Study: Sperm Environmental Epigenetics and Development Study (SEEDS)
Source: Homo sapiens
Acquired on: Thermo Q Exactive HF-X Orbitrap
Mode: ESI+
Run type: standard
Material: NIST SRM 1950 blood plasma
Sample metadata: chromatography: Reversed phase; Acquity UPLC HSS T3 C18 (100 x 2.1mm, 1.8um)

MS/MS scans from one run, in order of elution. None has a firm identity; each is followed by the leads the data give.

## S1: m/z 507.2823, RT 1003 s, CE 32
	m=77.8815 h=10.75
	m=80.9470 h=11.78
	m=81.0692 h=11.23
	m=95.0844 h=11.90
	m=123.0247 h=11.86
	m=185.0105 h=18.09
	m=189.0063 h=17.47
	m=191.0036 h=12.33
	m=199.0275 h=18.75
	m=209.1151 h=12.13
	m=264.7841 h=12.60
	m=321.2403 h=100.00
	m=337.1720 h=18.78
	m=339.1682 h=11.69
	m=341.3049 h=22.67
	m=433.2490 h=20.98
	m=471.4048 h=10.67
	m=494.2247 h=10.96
No formula scored well. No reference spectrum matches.

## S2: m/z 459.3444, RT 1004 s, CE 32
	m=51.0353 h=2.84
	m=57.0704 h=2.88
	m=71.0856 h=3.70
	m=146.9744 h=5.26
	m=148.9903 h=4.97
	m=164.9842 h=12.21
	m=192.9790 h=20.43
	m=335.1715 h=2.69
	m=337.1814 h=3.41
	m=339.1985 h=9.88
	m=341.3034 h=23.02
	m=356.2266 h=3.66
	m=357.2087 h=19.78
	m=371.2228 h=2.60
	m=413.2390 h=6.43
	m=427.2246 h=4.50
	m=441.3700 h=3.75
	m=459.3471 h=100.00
Best ion formula, uncertain: C27H48NaO4+. Another ion of the same compound would help confirm this. The spectrum may be mixed.

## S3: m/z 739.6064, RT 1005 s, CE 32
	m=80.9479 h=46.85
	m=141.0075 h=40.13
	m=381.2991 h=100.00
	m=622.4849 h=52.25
Ion formula C42H84NaO8+; adduct and structure open. Another ion of the same compound would help confirm this.

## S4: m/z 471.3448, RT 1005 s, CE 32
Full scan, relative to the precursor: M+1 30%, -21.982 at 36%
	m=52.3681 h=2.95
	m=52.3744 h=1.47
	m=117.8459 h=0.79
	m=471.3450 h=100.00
Best ion formula, uncertain: C28H48NaO4+. This scan alone may not settle the call.

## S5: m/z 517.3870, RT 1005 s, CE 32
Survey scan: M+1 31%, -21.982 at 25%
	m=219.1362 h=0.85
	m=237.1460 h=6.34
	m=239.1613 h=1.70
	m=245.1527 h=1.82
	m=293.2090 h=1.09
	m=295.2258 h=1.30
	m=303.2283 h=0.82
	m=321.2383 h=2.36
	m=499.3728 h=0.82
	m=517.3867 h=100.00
Best ion formula, uncertain: C30H54NaO5+. (p = 0.57).
Assigned peaks: 517.3867 precursor | 293.2090 C16H30NaO3+ | 239.1613 C12H24NaO3+ | 237.1460 C12H22NaO3+ | 219.1362 C12H20NaO2+

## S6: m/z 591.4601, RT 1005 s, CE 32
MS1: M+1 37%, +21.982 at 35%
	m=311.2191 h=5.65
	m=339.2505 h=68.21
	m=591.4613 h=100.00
Best ion formula, uncertain: C34H64NaO6+. (p = 0.61).
Assigned peaks: 591.4613 precursor | 339.2505 C18H36NaO4+ | 311.2191 C16H32NaO4+

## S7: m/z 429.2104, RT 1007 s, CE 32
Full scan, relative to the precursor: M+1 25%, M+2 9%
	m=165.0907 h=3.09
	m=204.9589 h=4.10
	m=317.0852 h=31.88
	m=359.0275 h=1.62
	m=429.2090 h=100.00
Ion C20H38NaO4S2+, likely [M+Na]+ of C20H38O4S2; structure open. (p = 0.74).
Candidates for C20H38O4S2 [M+Na]+, with the chance of each: 13% CCCCC(CC)COC(=O)CSSCC(=O)OCC(CC)CCCC | 7% CC(C)CCCCCOC(=O)CSSCC(=O)OCCCCCC(C)C | 5% dioctyl 2,3-bis(sulfanyl)butanedioate, CCCCCCCCOC(=O)C(S)C(S)C(=O)OCCCCCCCC | 5% CC(C)CC(C)CCOC(=O)CSSCC(=O)OCCC(C)CC(C)C | 3% CCCCC(CC)COC(=O)C(S)C(S)C(=O)OCC(CC)CCCC (in silico) | 67% something else
Assigned peaks: 429.2090 precursor | 317.0852 C12H22NaO4S2+ | 165.0907 C10H13O2+

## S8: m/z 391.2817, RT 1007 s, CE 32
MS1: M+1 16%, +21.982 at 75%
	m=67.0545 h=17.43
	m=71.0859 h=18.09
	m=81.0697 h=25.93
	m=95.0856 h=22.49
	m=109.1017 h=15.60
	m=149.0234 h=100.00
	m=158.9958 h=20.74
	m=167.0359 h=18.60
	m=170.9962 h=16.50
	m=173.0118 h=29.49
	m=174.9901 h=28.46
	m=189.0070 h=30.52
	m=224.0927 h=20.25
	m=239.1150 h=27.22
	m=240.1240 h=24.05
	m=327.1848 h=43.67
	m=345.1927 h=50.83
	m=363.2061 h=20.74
Ion formula C22H40NaO4+; adduct and structure open. Another ion of the same compound would help confirm this.
